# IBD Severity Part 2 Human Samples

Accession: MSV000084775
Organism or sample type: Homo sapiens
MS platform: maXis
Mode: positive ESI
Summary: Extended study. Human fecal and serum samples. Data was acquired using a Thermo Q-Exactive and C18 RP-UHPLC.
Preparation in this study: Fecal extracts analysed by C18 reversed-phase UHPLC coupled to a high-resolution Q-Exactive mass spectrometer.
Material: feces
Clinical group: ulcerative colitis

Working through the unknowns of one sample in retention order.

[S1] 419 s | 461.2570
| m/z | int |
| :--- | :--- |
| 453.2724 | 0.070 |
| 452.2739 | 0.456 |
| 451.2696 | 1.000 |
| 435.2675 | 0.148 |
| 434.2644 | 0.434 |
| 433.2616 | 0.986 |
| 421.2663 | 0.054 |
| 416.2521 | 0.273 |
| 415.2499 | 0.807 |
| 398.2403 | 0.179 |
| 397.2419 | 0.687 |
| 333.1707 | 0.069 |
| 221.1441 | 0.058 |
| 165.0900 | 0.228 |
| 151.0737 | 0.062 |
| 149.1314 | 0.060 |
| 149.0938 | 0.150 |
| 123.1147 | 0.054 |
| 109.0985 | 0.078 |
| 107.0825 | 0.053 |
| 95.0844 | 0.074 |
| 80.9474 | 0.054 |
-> Mass differences fit CH2O2 to 415.2499. Fragments with one fitting formula: 149.1314 C11H17+, 95.0844 C7H11+.

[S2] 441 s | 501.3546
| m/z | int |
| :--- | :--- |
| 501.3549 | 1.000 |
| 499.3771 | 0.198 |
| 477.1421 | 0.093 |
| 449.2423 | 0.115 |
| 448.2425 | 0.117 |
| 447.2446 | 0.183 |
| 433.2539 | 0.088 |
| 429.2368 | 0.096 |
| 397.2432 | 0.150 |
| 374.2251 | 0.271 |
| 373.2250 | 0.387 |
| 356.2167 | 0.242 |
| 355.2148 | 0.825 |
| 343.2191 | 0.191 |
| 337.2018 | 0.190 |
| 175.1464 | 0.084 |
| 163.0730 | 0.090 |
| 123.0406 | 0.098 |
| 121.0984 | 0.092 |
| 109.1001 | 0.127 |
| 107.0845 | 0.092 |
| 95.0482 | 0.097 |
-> Fragments with one fitting formula: 109.1001 C8H13+, 107.0845 C8H11+.

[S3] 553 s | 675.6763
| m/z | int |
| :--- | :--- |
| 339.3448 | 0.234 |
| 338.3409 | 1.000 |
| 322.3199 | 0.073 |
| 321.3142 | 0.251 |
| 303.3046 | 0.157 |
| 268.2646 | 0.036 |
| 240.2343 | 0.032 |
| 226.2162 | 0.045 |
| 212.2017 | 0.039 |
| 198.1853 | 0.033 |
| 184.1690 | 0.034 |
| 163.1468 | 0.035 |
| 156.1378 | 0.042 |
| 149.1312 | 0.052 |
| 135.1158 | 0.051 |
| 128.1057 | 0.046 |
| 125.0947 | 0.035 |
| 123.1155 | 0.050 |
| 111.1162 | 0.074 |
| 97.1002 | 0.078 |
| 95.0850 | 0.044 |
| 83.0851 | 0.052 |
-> Composition C44H87N2O2+; not identified further.

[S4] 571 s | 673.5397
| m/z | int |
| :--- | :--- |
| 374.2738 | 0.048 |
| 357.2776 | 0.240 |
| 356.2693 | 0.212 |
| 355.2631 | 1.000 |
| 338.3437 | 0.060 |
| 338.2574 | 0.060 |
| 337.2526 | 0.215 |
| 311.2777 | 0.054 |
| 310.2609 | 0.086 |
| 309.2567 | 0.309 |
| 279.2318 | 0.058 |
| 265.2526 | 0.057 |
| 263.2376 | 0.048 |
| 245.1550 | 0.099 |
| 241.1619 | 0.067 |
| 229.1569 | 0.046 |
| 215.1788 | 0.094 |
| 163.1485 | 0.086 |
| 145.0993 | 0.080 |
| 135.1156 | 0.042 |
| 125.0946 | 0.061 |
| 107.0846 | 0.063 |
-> Composition C42H73O6+; not identified further. A better scan would help confirm this.

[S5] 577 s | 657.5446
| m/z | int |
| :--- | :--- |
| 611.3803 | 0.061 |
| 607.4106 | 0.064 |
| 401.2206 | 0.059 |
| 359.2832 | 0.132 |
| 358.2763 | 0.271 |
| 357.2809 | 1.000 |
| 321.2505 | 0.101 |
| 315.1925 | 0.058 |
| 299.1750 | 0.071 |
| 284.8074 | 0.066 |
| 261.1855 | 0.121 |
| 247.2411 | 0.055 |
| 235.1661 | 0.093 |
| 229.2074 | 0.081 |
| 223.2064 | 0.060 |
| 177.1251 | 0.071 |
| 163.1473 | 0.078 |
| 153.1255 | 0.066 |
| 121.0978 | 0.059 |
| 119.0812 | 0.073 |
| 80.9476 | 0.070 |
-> Composition C42H73O5+; not identified further. A better scan would help confirm this.

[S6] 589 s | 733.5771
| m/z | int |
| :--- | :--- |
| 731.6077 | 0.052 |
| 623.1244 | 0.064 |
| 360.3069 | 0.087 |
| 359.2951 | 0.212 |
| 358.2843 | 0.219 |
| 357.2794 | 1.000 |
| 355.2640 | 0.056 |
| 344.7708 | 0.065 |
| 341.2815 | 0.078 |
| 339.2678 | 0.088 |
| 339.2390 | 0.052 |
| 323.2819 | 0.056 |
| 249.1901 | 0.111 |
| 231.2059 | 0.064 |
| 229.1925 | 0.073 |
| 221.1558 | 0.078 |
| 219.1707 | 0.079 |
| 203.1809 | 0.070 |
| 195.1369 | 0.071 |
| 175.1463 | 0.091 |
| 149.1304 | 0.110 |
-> Composition C48H77O5+; not identified further.

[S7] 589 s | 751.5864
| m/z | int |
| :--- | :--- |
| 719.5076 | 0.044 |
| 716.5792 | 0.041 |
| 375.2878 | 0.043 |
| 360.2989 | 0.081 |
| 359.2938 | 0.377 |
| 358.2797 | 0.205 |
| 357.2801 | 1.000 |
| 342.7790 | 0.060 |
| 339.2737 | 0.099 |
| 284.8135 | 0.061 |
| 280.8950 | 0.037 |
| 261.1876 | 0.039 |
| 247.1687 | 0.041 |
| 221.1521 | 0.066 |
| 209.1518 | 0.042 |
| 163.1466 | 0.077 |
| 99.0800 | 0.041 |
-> Ion formula probably C48H79O6+. A better scan would help confirm this.

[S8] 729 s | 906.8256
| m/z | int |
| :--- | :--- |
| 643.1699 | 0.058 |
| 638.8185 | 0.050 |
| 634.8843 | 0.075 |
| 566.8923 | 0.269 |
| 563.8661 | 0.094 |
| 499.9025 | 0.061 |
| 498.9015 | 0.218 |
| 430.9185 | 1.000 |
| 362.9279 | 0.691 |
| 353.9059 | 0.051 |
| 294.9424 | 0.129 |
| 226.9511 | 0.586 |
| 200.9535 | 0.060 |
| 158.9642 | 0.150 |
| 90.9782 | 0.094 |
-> Probably not a sample metabolite as such: salt cluster ion, C13H13O26Na14+. A better scan would help confirm this.

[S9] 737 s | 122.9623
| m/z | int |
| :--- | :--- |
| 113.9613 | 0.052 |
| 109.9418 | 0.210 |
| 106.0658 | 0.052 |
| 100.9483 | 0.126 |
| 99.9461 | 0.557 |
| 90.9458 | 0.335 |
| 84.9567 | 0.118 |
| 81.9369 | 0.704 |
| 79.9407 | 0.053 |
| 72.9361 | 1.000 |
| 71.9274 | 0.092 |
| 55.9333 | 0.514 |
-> Reads as inorganic or metal-containing ion.
